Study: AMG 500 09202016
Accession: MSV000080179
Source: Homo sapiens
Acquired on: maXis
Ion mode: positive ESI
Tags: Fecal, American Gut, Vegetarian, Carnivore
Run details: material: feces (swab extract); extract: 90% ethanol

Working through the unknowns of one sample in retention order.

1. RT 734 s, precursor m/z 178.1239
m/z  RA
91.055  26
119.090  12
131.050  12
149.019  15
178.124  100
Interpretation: The ion is C11H16NO+. A better scan would help confirm this.

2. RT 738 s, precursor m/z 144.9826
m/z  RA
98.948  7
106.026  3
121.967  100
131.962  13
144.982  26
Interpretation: Best ion formula, uncertain: C2H7ClO3P+. A better scan would help confirm this. Much of the strong signal is not assigned to this ion.

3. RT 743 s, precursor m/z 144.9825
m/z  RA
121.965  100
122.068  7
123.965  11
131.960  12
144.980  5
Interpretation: Likely inorganic or metal-containing ion. Confidence 0.80.

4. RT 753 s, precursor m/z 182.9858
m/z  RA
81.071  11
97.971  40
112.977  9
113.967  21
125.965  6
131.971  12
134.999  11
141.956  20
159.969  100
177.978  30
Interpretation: Likely inorganic or metal-containing ion. Confidence 0.80.

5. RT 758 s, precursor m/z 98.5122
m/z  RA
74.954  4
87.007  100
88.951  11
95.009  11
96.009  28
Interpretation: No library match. No formula scored well.

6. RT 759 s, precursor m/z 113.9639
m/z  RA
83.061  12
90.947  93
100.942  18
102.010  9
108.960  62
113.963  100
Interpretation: Reads as iron adduct ion (FeC2H4NO+). A better scan would help confirm this. Confidence 0.92.

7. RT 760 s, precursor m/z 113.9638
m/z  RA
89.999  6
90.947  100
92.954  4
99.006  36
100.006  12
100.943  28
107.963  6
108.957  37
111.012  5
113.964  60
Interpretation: Likely inorganic or metal-containing ion. Confidence 0.80.

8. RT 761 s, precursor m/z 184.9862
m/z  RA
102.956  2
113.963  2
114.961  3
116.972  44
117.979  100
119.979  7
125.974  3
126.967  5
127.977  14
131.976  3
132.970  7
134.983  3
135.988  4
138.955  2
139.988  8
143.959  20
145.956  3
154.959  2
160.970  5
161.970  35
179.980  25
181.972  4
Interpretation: Likely inorganic or metal-containing ion. Confidence 0.80.
